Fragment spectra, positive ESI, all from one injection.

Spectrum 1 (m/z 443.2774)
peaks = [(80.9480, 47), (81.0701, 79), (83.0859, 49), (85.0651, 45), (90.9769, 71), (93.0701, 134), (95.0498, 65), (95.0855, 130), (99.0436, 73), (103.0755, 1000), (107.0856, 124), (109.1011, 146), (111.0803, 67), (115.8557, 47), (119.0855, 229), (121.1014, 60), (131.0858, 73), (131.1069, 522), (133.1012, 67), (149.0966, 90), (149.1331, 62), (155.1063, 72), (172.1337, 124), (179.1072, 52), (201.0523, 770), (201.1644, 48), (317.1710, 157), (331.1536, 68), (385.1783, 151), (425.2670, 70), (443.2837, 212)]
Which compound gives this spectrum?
Ion formula probably C20H44O8P+. Eluted at 615 s.
Annotated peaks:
  m/z 425.2670 C20H42O7P+
  m/z 201.1644 C15H21+
  m/z 201.0523 C5H14O6P+
  m/z 179.1072 C11H15O2+
  m/z 155.1063 C9H15O2+
  m/z 149.1331 C11H17+
  m/z 149.0966 C10H13O+
  m/z 133.1012 C10H13+
  m/z 131.1069 C7H15O2+
  m/z 131.0858 C10H11+
  m/z 121.1014 C9H13+
  m/z 119.0855 C9H11+
  m/z 111.0803 C7H11O+
  m/z 109.1011 C8H13+
  m/z 107.0856 C8H11+
  m/z 103.0755 C5H11O2+
  m/z 99.0436 C5H7O2+
  m/z 95.0855 C7H11+
  m/z 95.0498 C6H7O+
  m/z 93.0701 C7H9+
  m/z 85.0651 C5H9O+
  m/z 83.0859 C6H11+
  m/z 81.0701 C6H9+

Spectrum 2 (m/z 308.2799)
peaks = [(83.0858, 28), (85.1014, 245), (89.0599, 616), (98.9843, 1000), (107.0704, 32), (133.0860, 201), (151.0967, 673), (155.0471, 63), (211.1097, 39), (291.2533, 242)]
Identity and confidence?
Ion C16H38NO4+, likely [M+NH4]+ of C16H34O4; structure open. Class: Organooxygen compounds. Eluted at 616 s.
Annotated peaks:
  m/z 291.2533 C16H35O4+
  m/z 151.0967 C6H15O4+
  m/z 85.1014 C6H13+
Structure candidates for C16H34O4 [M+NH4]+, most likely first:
  0.18 2-[2-(2-decoxyethoxy)ethoxy]ethanol, CCCCCCCCCCOCCOCCOCCO
  0.08 2-[2-[2-(8-methylnonoxy)ethoxy]ethoxy]ethanol, CC(C)CCCCCCCOCCOCCOCCO
  0.04 2-[2-[2-(2-methylnonoxy)ethoxy]ethoxy]ethanol, CCCCCCCC(C)COCCOCCOCCO
  0.03 2-[2-[2-(3-methylnonoxy)ethoxy]ethoxy]ethanol, CCCCCCC(C)CCOCCOCCOCCO
  0.67 not listed

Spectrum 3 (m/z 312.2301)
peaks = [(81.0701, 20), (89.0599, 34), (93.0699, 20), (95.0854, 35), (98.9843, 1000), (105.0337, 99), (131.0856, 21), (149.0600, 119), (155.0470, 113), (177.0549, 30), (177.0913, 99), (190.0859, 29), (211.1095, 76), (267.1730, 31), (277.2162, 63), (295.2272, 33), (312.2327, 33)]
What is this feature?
Ion formula probably C14H35NO4P+. Class: Organic phosphoric acids and derivatives. Eluted at 616 s.
Annotated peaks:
  m/z 312.2327 precursor
  m/z 211.1095 C8H20O4P+
  m/z 155.0470 C4H12O4P+
  m/z 98.9843 H4O4P+
Structure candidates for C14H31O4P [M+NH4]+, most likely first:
  0.11 dibutyl hexyl phosphate, CCCCCCOP(=O)(OCCCC)OCCCC
  0.04 butyl ethyl octyl phosphate, CCCCCCCCOP(=O)(OCC)OCCCC
  0.85 not listed

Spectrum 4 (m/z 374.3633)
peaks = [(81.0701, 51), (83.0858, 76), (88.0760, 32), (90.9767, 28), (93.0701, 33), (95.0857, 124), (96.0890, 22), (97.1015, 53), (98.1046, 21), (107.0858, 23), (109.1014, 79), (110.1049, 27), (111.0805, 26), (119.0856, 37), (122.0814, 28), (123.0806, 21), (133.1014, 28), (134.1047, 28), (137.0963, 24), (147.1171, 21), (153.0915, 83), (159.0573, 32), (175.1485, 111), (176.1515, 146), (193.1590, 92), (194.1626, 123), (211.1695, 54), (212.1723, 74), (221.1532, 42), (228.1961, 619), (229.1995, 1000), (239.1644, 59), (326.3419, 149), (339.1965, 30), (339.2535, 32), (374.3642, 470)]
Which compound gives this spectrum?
By mass alone: 153.0915 C9H13O2+, 109.1014 C8H13+, 97.1015 C7H13+, 95.0857 C7H11+, 83.0858 C6H11+, 81.0701 C6H9+. Eluted at 618 s.

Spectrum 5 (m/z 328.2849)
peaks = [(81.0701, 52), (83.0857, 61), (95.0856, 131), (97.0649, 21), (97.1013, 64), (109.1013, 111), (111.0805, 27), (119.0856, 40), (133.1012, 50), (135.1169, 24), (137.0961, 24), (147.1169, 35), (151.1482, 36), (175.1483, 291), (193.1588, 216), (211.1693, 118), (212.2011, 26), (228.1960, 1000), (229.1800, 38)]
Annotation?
The ion is C19H38NO3+. A better scan would help confirm this. Eluted at 619 s.
Annotated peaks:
  m/z 228.1960 C13H26NO2+
  m/z 211.1693 C13H23O2+
  m/z 175.1483 C13H19+
  m/z 133.1012 C10H13+
  m/z 109.1013 C8H13+
  m/z 97.1013 C7H13+
  m/z 95.0856 C7H11+
  m/z 83.0857 C6H11+
  m/z 81.0701 C6H9+

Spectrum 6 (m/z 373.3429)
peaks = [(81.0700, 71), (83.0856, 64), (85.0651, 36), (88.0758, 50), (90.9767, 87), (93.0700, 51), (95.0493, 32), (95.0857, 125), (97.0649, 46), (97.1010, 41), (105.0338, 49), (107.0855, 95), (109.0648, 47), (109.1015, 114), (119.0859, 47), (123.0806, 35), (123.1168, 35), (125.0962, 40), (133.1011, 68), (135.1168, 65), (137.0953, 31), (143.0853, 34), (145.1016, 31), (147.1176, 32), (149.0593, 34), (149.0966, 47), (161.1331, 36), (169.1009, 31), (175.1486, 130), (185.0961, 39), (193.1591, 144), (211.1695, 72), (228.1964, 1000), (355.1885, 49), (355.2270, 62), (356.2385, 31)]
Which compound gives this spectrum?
Tentative formulas, best first: C21H45N2O3+ (score 0.61, explains 83%). Under C21H45N2O3+: fragment formulas: 228.1964 C13H26NO2+, 193.1591 C13H21O+, 175.1486 C13H19+, 149.0966 C10H13O+, 135.1168 C10H15+, 133.1011 C10H13+, 125.0962 C8H13O+, 119.0859 C9H11+, 109.1015 C8H13+, 109.0648 C7H9O+, 107.0855 C8H11+, 105.0338 C7H5O+, 97.1010 C7H13+, 97.0649 C6H9O+, 95.0857 C7H11+, 93.0700 C7H9+, 88.0758 C4H10NO+, 83.0856 C6H11+, 81.0700 C6H9+. Eluted at 620 s.

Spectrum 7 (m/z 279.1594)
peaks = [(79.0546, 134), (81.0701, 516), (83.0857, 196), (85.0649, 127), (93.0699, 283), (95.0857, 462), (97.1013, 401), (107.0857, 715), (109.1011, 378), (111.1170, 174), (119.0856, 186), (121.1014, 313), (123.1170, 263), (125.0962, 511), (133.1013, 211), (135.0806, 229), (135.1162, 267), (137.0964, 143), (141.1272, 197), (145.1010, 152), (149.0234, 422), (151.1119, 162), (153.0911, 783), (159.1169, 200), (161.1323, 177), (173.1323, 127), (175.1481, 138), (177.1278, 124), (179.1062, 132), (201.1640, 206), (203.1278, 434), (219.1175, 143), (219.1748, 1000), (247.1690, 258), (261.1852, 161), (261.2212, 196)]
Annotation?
[M+H]+ of C16H22O4; a weak lead is 1-O-methyl 9-O-phenyl nonanedioate, COC(=O)CCCCCCCC(=O)Oc1ccccc1 or something close to it. Eluted at 620 s.
Annotated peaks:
  m/z 203.1278 C10H19O4+
  m/z 201.1640 C15H21+
  m/z 179.1062 C11H15O2+
  m/z 177.1278 C12H17O+
  m/z 175.1481 C13H19+
  m/z 173.1323 C13H17+
  m/z 161.1323 C12H17+
  m/z 159.1169 C12H15+
  m/z 153.0911 C9H13O2+
  m/z 151.1119 C10H15O+
  m/z 149.0234 C8H5O3+
  m/z 145.1010 C11H13+
  m/z 141.1272 C9H17O+
  m/z 137.0964 C9H13O+
  m/z 135.1162 C10H15+
  m/z 135.0806 C9H11O+
  m/z 133.1013 C10H13+
  m/z 125.0962 C8H13O+
  m/z 123.1170 C9H15+
  m/z 121.1014 C9H13+
  m/z 119.0856 C9H11+
  m/z 111.1170 C8H15+
  m/z 109.1011 C8H13+
  m/z 107.0857 C8H11+
  m/z 97.1013 C7H13+
  m/z 95.0857 C7H11+
  m/z 93.0699 C7H9+
  m/z 85.0649 C5H9O+
  m/z 83.0857 C6H11+
  m/z 81.0701 C6H9+
  m/z 79.0546 C6H7+
Structure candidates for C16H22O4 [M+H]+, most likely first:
  0.30 1-O-methyl 9-O-phenyl nonanedioate, COC(=O)CCCCCCCC(=O)Oc1ccccc1
  0.70 not listed

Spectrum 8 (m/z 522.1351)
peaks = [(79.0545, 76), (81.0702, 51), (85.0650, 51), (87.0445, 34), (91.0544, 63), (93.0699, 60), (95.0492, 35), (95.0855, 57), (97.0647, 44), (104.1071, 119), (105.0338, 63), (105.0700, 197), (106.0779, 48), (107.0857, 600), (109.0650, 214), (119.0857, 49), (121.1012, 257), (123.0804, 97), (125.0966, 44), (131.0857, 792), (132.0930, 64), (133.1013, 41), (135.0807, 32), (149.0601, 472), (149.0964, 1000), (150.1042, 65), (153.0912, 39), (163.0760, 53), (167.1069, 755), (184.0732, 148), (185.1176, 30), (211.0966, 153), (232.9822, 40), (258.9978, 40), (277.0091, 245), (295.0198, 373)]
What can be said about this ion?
By mass alone: 167.1069 C10H15O2+, 149.0964 C10H13O+, 131.0857 C10H11+, 123.0804 C8H11O+, 121.1012 C9H13+, 109.0650 C7H9O+, 107.0857 C8H11+, 105.0700 C8H9+, 104.1071 C5H14NO+, 95.0855 C7H11+, 93.0699 C7H9+, 91.0544 C7H7+, 85.0650 C5H9O+, 81.0702 C6H9+, 79.0545 C6H7+. Eluted at 624 s.

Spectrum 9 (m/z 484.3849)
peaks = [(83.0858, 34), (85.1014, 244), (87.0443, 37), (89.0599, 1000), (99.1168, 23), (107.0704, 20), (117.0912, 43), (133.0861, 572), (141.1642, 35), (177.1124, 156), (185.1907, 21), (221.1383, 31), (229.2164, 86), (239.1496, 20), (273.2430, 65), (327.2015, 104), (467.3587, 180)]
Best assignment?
[M+NH4]+ of C24H50O8; a weak lead is CCCCCCCCCCOCCOCCOCCOCCOCCOCCOCCO or something close to it. Class: Organooxygen compounds. Eluted at 625 s.
Annotated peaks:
  m/z 467.3587 C24H51O8+
  m/z 327.2015 C14H31O8+
  m/z 229.2164 C14H29O2+
  m/z 177.1124 C8H17O4+
  m/z 133.0861 C6H13O3+
  m/z 117.0912 C6H13O2+
  m/z 89.0599 C4H9O2+
  m/z 85.1014 C6H13+
Structure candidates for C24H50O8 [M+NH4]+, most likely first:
  0.66 CCCCCCCCCCOCCOCCOCCOCCOCCOCCOCCO
  0.34 not listed

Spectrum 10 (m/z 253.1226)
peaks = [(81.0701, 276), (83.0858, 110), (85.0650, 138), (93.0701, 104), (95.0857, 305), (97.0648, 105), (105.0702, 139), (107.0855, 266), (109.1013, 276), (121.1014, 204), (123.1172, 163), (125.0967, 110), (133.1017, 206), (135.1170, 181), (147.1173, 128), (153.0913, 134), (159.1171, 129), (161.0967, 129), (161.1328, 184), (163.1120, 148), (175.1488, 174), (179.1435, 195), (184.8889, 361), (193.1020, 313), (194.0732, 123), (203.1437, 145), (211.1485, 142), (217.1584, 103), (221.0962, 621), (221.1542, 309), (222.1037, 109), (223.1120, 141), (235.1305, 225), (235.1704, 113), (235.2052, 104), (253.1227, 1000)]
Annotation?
The ion is C17H17O2+. A better scan would help confirm this. Eluted at 625 s.
Annotated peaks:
  m/z 253.1227 precursor
  m/z 223.1120 C16H15O+
  m/z 222.1037 C16H14O+•
  m/z 221.0962 C16H13O+
  m/z 194.0732 C14H10O+•
  m/z 193.1020 C15H13+
  m/z 161.0967 C11H13O+
  m/z 153.0913 C9H13O2+
  m/z 133.1017 C10H13+
  m/z 121.1014 C9H13+
  m/z 107.0855 C8H11+
  m/z 105.0702 C8H9+
  m/z 97.0648 C6H9O+
  m/z 95.0857 C7H11+
  m/z 93.0701 C7H9+
  m/z 85.0650 C5H9O+
  m/z 83.0858 C6H11+
  m/z 81.0701 C6H9+

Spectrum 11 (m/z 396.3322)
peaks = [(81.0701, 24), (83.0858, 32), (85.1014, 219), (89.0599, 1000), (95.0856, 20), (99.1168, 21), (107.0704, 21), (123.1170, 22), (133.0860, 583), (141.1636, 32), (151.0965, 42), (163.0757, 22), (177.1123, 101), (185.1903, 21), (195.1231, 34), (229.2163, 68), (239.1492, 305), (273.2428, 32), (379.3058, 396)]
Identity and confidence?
[M+NH4]+ of C20H42O6; a weak lead is 2-[2-[2-[2-(2-decoxyethoxy)ethoxy]ethoxy]ethoxy]ethanol, CCCCCCCCCCOCCOCCOCCOCCOCCO or something close to it. Class: Organooxygen compounds. Eluted at 627 s.
Annotated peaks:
  m/z 379.3058 C20H43O6+
  m/z 239.1492 C10H23O6+
  m/z 177.1123 C8H17O4+
  m/z 151.0965 C6H15O4+
  m/z 133.0860 C6H13O3+
  m/z 89.0599 C4H9O2+
  m/z 85.1014 C6H13+
Structure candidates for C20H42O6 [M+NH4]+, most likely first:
  0.51 2-[2-[2-[2-(2-decoxyethoxy)ethoxy]ethoxy]ethoxy]ethanol, CCCCCCCCCCOCCOCCOCCOCCOCCO
  0.06 CCCCC(C)CCCCOCCOCCOCCOCCOCCO
  0.05 CCCCCCC(C)CCOCCOCCOCCOCCOCCO
  0.04 CC(C)CCCCCCCOCCOCCOCCOCCOCCO
  0.04 CCCCCC(C)CCCOCCOCCOCCOCCOCCO
  0.30 not listed

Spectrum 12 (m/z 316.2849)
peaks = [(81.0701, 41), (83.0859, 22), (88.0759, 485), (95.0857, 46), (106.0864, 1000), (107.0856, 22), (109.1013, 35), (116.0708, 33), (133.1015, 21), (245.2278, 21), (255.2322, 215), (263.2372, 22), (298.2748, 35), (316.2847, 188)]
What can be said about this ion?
[M+H]+ of C18H37NO3; a weak lead is N,N-bis(2-hydroxyethyl)tetradecanamide, CCCCCCCCCCCCCC(=O)N(CCO)CCO or something close to it. Class: Fatty Acyls. Eluted at 627 s.
Annotated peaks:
  m/z 316.2847 precursor
  m/z 255.2322 C16H31O2+
  m/z 106.0864 C4H12NO2+
  m/z 95.0857 C7H11+
  m/z 88.0759 C4H10NO+
  m/z 81.0701 C6H9+
Structure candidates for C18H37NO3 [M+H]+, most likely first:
  0.54 N,N-bis(2-hydroxyethyl)tetradecanamide, CCCCCCCCCCCCCC(=O)N(CCO)CCO
  0.46 not listed

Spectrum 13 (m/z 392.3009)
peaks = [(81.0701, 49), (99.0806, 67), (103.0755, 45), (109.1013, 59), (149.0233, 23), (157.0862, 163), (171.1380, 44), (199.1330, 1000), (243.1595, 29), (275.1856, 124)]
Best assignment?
Ion C20H42NO6+, likely [M+NH4]+ of C20H38O6; structure open. Eluted at 628 s.
Annotated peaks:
  m/z 275.1856 C14H27O5+
  m/z 199.1330 C11H19O3+
  m/z 171.1380 C10H19O2+
  m/z 157.0862 C8H13O3+
  m/z 109.1013 C8H13+
  m/z 103.0755 C5H11O2+
  m/z 99.0806 C6H11O+
  m/z 81.0701 C6H9+

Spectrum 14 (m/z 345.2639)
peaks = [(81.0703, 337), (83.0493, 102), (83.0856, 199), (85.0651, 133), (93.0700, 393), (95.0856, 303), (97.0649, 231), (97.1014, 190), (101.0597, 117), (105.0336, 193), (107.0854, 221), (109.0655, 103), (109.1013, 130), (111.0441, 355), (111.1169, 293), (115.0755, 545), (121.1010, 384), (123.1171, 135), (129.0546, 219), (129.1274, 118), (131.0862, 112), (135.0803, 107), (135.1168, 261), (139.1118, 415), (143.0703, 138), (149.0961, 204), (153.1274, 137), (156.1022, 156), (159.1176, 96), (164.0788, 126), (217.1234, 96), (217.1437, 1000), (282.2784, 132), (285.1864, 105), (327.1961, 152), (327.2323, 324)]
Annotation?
Ion C19H37O5+, likely [M+H]+ of C19H36O5; structure open. Eluted at 628 s.
Annotated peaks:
  m/z 217.1437 C11H21O4+
  m/z 159.1176 C12H15+
  m/z 153.1274 C10H17O+
  m/z 149.0961 C10H13O+
  m/z 143.0703 C7H11O3+
  m/z 139.1118 C9H15O+
  m/z 135.1168 C10H15+
  m/z 135.0803 C9H11O+
  m/z 131.0862 C10H11+
  m/z 129.1274 C8H17O+
  m/z 129.0546 C6H9O3+
  m/z 123.1171 C9H15+
  m/z 121.1010 C9H13+
  m/z 115.0755 C6H11O2+
  m/z 111.1169 C8H15+
  m/z 111.0441 C6H7O2+
  m/z 109.1013 C8H13+
  m/z 109.0655 C7H9O+
  m/z 107.0854 C8H11+
  m/z 105.0336 C7H5O+
  m/z 101.0597 C5H9O2+
  m/z 97.1014 C7H13+
  m/z 97.0649 C6H9O+
  m/z 95.0856 C7H11+
  m/z 93.0700 C7H9+
  m/z 85.0651 C5H9O+
  m/z 83.0856 C6H11+
  m/z 83.0493 C5H7O+
  m/z 81.0703 C6H9+
Structure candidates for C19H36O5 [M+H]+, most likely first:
  0.12 O=C(O)CCCCCCCCCC(=O)OCCCCCCCCO (in silico)
  0.04 10-(9-hydroxynonoxy)-10-oxodecanoic acid, O=C(O)CCCCCCCCC(=O)OCCCCCCCCCO
  0.03 COC(=O)CCCCCCCCC(=O)OCCCCCCCCO (in silico)
  0.81 not listed

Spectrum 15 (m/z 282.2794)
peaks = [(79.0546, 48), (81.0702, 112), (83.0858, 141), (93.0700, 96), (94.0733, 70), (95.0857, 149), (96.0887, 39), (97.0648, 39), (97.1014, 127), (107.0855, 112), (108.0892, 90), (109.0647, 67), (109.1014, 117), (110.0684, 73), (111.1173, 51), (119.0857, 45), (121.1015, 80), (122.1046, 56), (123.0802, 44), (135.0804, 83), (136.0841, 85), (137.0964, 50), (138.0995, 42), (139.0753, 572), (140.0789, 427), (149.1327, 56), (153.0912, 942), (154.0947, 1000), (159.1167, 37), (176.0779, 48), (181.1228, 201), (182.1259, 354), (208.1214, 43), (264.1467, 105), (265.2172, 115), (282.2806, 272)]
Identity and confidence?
The ion is C18H36NO+. A better scan would help confirm this. Some main peaks are unassigned, so the spectrum may be mixed. Eluted at 629 s.

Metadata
Source given for the study: environmental samples
Acquired on: Q Exactive
This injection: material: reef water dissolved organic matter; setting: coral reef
Data set: Moorea2021 Diel PearlJam Recharge
Keywords: Coral reefs, DOM
